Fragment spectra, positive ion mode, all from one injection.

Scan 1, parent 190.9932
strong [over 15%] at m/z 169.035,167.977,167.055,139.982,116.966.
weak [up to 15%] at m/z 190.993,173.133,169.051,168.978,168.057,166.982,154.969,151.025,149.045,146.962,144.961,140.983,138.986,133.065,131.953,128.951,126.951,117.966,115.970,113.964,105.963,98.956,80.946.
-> Reads as inorganic or metal-containing ion. It comes off at 6.5 min.

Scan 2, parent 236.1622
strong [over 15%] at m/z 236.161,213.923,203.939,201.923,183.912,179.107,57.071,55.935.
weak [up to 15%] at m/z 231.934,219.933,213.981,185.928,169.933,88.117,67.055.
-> Reads as inorganic or metal-containing ion. It comes off at 6.5 min.

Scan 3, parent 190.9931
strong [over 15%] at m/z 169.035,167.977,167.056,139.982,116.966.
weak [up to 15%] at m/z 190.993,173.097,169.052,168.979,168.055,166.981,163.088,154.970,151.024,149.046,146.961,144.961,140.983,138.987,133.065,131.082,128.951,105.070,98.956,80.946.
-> Reads as inorganic or metal-containing ion. It comes off at 6.7 min.

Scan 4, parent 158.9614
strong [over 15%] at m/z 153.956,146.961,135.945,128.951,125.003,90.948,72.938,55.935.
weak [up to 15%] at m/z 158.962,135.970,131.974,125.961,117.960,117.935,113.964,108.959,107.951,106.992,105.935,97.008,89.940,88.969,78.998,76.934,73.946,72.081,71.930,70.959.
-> Reads as inorganic or metal-containing ion. It comes off at 6.6 min.

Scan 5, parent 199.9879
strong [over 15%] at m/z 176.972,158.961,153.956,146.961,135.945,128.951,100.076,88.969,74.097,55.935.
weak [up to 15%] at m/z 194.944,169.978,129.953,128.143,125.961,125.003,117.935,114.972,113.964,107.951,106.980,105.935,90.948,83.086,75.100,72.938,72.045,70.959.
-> Reads as inorganic or metal-containing ion. It comes off at 6.7 min.

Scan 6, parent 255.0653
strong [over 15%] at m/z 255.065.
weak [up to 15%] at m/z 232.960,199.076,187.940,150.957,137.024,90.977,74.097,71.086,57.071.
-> The ion is C15H11O4+. It comes off at 6.5 min.

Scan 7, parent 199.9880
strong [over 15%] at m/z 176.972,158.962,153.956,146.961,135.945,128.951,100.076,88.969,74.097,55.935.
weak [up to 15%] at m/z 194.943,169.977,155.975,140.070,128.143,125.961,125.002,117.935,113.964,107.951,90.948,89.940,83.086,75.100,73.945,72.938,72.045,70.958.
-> Reads as inorganic or metal-containing ion. It comes off at 6.6 min.

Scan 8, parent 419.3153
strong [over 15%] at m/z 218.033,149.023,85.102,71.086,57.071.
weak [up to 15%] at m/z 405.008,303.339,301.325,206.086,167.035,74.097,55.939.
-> C26H43O4+; most likely C26H42O4 as [M+H]+. No structure assigned. Likely class: Benzene and substituted derivatives. It comes off at 6.7 min.
Chance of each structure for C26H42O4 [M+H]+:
  Diisononyl phthalate, CC(C)CCCCCCOC(=O)c1ccccc1C(=O)OCCCCCCC(C)C 30%
  Bis(3,5,5-trimethylhexyl) phthalate, CC(CCOC(=O)c1ccccc1C(=O)OCCC(C)CC(C)(C)C)CC(C)(C)C 5%
  bis(2,4-dimethylheptyl) benzene-1,2-dicarboxylate, CCCC(C)CC(C)COC(=O)c1ccccc1C(=O)OCC(C)CC(C)CCC 3%
  other 62%
Fragment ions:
  57.071 C4H9+
  71.086 C5H11+
  85.102 C6H13+
  149.023 C8H5O3+
  167.035 C8H7O4+

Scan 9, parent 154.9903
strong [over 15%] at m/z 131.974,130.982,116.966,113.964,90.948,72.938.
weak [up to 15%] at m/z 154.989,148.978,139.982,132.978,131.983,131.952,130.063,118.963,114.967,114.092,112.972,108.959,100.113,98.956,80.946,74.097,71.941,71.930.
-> Reads as inorganic or metal-containing ion. It comes off at 6.7 min.

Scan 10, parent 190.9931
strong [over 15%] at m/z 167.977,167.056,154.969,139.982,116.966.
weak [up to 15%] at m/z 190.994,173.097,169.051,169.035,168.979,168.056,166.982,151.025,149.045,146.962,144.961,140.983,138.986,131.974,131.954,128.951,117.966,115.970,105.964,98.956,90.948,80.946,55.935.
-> Reads as inorganic or metal-containing ion. It comes off at 6.6 min.

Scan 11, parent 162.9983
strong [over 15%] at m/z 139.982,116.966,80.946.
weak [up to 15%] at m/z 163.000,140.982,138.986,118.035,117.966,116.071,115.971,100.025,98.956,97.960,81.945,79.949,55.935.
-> Reads as inorganic or metal-containing ion. It comes off at 6.5 min.

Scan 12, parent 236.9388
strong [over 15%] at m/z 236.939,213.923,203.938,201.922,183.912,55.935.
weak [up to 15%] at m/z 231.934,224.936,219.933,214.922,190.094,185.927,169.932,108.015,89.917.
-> Reads as inorganic or metal-containing ion. It comes off at 6.5 min.

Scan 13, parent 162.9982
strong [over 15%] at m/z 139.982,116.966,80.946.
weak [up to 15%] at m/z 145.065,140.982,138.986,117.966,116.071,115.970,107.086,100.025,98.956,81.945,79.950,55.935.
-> Reads as inorganic or metal-containing ion. It comes off at 6.7 min.

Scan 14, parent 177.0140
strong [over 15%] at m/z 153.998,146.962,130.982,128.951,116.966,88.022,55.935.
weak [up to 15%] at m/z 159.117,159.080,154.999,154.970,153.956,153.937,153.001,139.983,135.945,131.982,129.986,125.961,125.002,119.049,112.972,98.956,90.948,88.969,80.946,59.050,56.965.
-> Reads as inorganic or metal-containing ion. This scan alone may not settle the call. It comes off at 6.5 min.

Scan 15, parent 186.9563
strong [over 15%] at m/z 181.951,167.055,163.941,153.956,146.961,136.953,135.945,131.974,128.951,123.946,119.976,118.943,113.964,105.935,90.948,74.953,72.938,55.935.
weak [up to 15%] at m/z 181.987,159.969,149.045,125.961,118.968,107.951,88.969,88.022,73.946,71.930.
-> Reads as inorganic or metal-containing ion. It comes off at 6.7 min.

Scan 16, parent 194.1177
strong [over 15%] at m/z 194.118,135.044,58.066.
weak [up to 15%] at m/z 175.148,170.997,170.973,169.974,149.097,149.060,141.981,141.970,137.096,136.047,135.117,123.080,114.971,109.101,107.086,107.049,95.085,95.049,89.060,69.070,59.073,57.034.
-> Tentatively (4-carboxyphenyl)methyl-trimethylazanium, C[N+](C)(C)Cc1ccc(C(=O)O)cc1 (C11H16NO2, [M]+). It comes off at 6.5 min.
Chance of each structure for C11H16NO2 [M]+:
  (4-carboxyphenyl)methyl-trimethylazanium, C[N+](C)(C)Cc1ccc(C(=O)O)cc1 52%
  (3-carboxyphenyl)methyl-trimethylazanium, C[N+](C)(C)Cc1cccc(C(=O)O)c1 6%
  other 42%
Fragment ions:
  58.066 C3H8N+
  69.070 C5H9+
  107.049 C7H7O+ (loss of C4H9NO)
  107.086 C8H11+ (loss of C3H5NO2)
  135.044 C8H7O2+ (loss of C3H9N)
  135.117 C10H15+ (loss of CHNO2)
  137.096 C9H13O+ (loss of C2H3NO)
  194.118 precursor

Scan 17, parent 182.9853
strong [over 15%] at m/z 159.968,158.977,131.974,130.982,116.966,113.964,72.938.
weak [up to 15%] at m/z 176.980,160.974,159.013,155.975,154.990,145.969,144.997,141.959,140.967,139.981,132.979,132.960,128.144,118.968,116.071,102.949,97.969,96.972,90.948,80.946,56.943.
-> Reads as inorganic or metal-containing ion. It comes off at 6.5 min.

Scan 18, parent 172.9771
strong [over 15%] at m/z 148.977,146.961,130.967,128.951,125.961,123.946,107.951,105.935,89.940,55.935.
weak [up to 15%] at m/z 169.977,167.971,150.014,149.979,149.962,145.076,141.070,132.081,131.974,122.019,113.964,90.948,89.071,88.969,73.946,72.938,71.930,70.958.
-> Reads as inorganic or metal-containing ion. It comes off at 6.7 min.

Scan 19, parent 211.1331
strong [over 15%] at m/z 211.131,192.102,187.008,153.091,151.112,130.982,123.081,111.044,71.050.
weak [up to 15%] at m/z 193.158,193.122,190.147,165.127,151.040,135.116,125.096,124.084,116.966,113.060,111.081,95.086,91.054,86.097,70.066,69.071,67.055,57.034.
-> Losses from the precursor: CH2O2 to 165.127, C2H4O2 to 151.112. Ranked ion formulas (unconfirmed): C12H19O3+ (59% of fragment height). Under C12H19O3+: assigned ions: 193.122 C12H17O2+, 165.127 C11H17O+, 153.091 C9H13O2+, 151.112 C10H15O+, 135.116 C10H15+, 125.096 C8H13O+, 123.081 C8H11O+, 113.060 C6H9O2+, 111.081 C7H11O+, 111.044 C6H7O2+, 95.086 C7H11+, 91.054 C7H7+, 71.050 C4H7O+, 69.071 C5H9+, 67.055 C5H7+, 57.034 C3H5O+. It comes off at 6.5 min.

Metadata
MS platform: Q Exactive HF
Study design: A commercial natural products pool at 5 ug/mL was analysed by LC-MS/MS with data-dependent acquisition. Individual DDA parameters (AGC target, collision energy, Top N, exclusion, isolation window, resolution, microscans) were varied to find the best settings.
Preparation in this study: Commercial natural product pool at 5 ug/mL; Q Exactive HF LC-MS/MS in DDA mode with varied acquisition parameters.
Material: commercial natural products pool
Dose: 5 ug/mL
Method: DDA, isolation window setting 3
Data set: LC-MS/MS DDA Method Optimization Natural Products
Tags: Natural compounds, Parameters, DDA
